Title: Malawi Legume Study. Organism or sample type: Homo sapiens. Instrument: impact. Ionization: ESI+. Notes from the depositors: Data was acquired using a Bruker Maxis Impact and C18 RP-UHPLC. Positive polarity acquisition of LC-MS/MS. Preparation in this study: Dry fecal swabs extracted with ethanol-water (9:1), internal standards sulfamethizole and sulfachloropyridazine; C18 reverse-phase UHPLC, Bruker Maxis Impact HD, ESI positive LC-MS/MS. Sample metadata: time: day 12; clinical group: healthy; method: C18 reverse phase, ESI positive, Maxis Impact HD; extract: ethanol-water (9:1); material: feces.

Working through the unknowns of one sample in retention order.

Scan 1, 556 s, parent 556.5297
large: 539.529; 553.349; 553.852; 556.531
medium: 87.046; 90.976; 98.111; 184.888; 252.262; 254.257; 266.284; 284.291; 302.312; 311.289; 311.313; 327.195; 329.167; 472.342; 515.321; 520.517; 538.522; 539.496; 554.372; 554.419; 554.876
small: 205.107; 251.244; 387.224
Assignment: Mass differences fit H2O to 538.522. Fragments: 538.522 C34H68NO3+, 266.284 C18H36N+. Tentative composition C34H70NO4+. Much of the strong signal is not assigned to this ion.

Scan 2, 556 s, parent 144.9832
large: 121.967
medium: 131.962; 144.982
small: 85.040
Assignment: Tentative composition C5H2N2NaS+. The call may need more than this one scan. Much of the strong signal is not assigned to this ion.

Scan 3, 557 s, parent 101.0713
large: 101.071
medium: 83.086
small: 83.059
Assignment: Tentative composition C4H9N2O+. This scan alone may not settle the call.
